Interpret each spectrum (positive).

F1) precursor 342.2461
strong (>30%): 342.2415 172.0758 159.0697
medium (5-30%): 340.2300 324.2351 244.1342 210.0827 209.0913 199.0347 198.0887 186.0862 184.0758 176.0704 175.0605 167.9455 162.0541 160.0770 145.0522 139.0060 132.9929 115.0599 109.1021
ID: Ion formula probably C22H32NO2+. tR 5.2 min.

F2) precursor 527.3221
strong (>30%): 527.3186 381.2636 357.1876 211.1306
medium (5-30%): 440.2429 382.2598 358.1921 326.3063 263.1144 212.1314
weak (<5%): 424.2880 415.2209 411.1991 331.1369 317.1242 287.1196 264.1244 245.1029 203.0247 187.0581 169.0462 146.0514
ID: Likely Rha-C10-C10, CCCCCCCC(CC(=O)O)OC(=O)CC(CCCCCCC)OC1OC(C)C(O)C(O)C1O or a close isomer (C26H48O9, [M+Na]+). Likely class: Fatty Acyls. (p = 0.70). tR 5.2 min.
Ranked candidates for C26H48O9 [M+Na]+: Rha-C10-C10, CCCCCCCC(CC(=O)O)OC(=O)CC(CCCCCCC)OC1OC(C)C(O)C(O)C1O, p=0.70; CCCCCCCCC(OC(=O)CC(CCCCCCC)OC1OC(C)C(O)C(O)C1O)C(=O)O, p=0.04; not listed, p=0.26
Peak formulas, by exact mass: m/z 169.0462 C6H10NaO4+; m/z 245.1029 C11H17O6+; m/z 263.1144 C11H19O7+; m/z 411.1991 C19H32NaO8+; m/z 527.3186 precursor

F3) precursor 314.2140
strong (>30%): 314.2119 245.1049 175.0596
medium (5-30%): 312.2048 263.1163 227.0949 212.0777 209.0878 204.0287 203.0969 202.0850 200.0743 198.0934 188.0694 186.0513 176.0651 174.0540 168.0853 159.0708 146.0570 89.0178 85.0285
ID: Ion formula probably C20H28NO2+. This scan alone may not settle the call. tR 5.2 min.

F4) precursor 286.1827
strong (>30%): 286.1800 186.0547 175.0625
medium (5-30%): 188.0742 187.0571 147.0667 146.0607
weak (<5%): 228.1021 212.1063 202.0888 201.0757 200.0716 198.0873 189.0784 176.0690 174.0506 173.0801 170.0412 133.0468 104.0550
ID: Reads as calcium adduct ion (CaC15H29NNa+). (p = 0.79). tR 5.2 min.

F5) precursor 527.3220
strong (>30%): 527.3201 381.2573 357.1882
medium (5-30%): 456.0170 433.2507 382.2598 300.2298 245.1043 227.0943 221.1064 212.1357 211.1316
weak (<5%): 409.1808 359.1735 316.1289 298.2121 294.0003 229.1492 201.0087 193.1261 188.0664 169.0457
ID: Likely Rha-C10-C10, CCCCCCCC(CC(=O)O)OC(=O)CC(CCCCCCC)OC1OC(C)C(O)C(O)C1O or a close isomer (C26H48O9, [M+Na]+). (p = 0.72). tR 5.0 min.
Ranked candidates for C26H48O9 [M+Na]+: Rha-C10-C10, CCCCCCCC(CC(=O)O)OC(=O)CC(CCCCCCC)OC1OC(C)C(O)C(O)C1O, p=0.43; CC1OC(OCCCCCCCCCC(=O)OCCCCCCCCCC(=O)O)C(O)C(O)C1O, p=0.04; CCCCCCCCC(OC(=O)CC(CCCCCCC)OC1OC(C)C(O)C(O)C1O)C(=O)O, p=0.04; not listed, p=0.49
Peak formulas, by exact mass: m/z 169.0457 C6H10NaO4+; m/z 245.1043 C11H17O6+; m/z 359.1735 C17H27O8+; m/z 381.2573 C20H38NaO5+; m/z 527.3201 precursor

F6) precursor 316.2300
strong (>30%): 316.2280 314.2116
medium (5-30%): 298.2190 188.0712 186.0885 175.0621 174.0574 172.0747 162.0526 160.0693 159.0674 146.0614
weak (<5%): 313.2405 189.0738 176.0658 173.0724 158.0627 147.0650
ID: Likely formula C20H29NO2 ([M+H]+, ion C20H30NO2+). tR 4.9 min.

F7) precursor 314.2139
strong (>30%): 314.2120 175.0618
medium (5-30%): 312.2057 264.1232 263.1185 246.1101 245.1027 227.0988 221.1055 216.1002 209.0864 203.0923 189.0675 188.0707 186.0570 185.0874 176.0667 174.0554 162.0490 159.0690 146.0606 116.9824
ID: Ion formula probably C20H28NO2+. This scan alone may not settle the call. tR 5.1 min.

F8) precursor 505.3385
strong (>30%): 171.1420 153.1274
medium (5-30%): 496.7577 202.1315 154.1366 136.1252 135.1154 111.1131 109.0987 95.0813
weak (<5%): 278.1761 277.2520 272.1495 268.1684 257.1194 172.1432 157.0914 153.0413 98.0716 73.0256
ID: Likely Rha-C10-C10, CCCCCCCC(CC(=O)O)OC(=O)CC(CCCCCCC)OC1OC(C)C(O)C(O)C1O or a close isomer (C26H48O9, [M+H]+). Likely class: Fatty Acyls. (p = 0.75). tR 4.9 min.
Ranked candidates for C26H48O9 [M+H]+: Rha-C10-C10, CCCCCCCC(CC(=O)O)OC(=O)CC(CCCCCCC)OC1OC(C)C(O)C(O)C1O, p=0.75; not listed, p=0.25
Peak formulas, by exact mass: m/z 135.1154 C10H15+; m/z 153.1274 C10H17O+

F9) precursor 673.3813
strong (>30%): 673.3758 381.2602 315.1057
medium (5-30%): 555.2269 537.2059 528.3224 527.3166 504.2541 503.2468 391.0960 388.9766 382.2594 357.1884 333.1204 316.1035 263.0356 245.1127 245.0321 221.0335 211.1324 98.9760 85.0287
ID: [M+Na]+ of C32H58O13; a weak lead is Rha-Rha-C10-C10, CCCCCCCC(CC(=O)O)OC(=O)CC(CCCCCCC)OC1OC(C)C(O)C(O)C1OC1OC(C)C(O)C(O)C1O or something close to it. Likely class: Fatty Acyls. (p = 0.62). tR 5.0 min.
Ranked candidates for C32H58O13 [M+Na]+: Rha-Rha-C10-C10, CCCCCCCC(CC(=O)O)OC(=O)CC(CCCCCCC)OC1OC(C)C(O)C(O)C1OC1OC(C)C(O)C(O)C1O, p=0.62; CCCCCCCC(CC(=O)O)OC(=O)CC(CCCCCCC)OC1OC(C)C(O)C(OC2OC(C)C(O)C(O)C2O)C1O, p=0.06; CCCCCCCC(CC(=O)O)OC(=O)CC(CCCCCCC)OC1(OC2OC(C)C(O)C(O)C2O)COC(C)C(O)C1O, p=0.05; CCCCCC(C)C(CC(=O)O)OC(=O)CC(OC1OC(C)C(O)C(O)C1OC1OC(C)C(O)C(O)C1O)C(C)CCCCC, p=0.04; not listed, p=0.23
Peak formulas, by exact mass: m/z 85.0287 C4H5O2+; m/z 245.1127 C13H18NaO3+; m/z 333.1204 C14H21O9+; m/z 527.3166 C26H48NaO9+; m/z 673.3758 precursor

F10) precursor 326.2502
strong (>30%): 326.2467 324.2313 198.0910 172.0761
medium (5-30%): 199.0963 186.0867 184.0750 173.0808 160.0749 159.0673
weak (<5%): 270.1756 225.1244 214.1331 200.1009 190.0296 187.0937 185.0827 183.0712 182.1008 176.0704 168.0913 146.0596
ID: Likely formula C22H31NO ([M+H]+, ion C22H32NO+). Likely class: Quinolines and derivatives. (p = 0.91). tR 5.2 min.
Ranked candidates for C22H31NO [M+H]+: 2-[(E)-tridec-4-enyl]-1H-quinolin-4-one, CCCCCCCCC=CCCCc1cc(=O)c2ccccc2[nH]1, p=0.30; not listed, p=0.70
Peak formulas, by exact mass: m/z 160.0749 C10H10NO+; m/z 172.0761 C11H10NO+; m/z 184.0750 C12H10NO+; m/z 198.0910 C13H12NO+; m/z 326.2467 precursor

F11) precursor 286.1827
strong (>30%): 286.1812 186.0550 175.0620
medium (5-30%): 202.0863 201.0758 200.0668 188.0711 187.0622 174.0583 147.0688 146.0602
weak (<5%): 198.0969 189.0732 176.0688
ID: Reads as calcium adduct ion (CaC15H29NNa+). (p = 0.79). tR 5.1 min.

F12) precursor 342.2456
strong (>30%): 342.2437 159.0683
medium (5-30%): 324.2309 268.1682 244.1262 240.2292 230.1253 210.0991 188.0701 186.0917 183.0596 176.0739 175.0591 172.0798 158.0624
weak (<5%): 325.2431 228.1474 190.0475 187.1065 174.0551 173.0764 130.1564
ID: Ion formula probably C22H32NO2+. tR 5.1 min.

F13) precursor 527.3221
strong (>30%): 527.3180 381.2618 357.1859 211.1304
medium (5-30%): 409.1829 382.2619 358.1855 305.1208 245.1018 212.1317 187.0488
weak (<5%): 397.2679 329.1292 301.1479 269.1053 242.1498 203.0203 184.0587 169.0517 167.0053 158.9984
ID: Likely Rha-C10-C10, CCCCCCCC(CC(=O)O)OC(=O)CC(CCCCCCC)OC1OC(C)C(O)C(O)C1O or a close isomer (C26H48O9, [M+Na]+). Likely class: Fatty Acyls. (p = 0.77). tR 5.1 min.
Ranked candidates for C26H48O9 [M+Na]+: Rha-C10-C10, CCCCCCCC(CC(=O)O)OC(=O)CC(CCCCCCC)OC1OC(C)C(O)C(O)C1O, p=0.77; not listed, p=0.23
Peak formulas, by exact mass: m/z 203.0203 C7H7O7+; m/z 357.1859 C16H30NaO7+; m/z 381.2618 C20H38NaO5+; m/z 527.3180 precursor

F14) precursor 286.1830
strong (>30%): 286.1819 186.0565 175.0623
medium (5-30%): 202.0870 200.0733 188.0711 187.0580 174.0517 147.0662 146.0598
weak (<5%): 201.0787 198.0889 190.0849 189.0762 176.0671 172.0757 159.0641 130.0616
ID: Reads as calcium adduct ion (CaC15H29NNa+). (p = 0.79). tR 5.0 min.

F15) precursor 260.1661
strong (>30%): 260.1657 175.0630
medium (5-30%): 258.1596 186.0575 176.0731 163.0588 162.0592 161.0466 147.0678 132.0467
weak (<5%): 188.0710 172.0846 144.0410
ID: Tentatively 2-heptyl-3-hydroxy-4(1H)-Quinolone, CCCCCCCc1nc2ccccc2c(O)c1O (C16H21NO2, [M+H]+). (p = 0.51). tR 4.9 min.
Ranked candidates for C16H21NO2 [M+H]+: 2-heptyl-3-hydroxy-4(1H)-Quinolone, CCCCCCCc1nc2ccccc2c(O)c1O, p=0.51; not listed, p=0.49
Peak formulas, by exact mass: m/z 188.0710 C11H10NO2+

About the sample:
Organism: Pseudomonas aeruginosa
Instrument: microTOF LC
Run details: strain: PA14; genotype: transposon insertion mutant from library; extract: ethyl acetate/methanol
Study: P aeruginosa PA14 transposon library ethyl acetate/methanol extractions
Keywords: proteomics
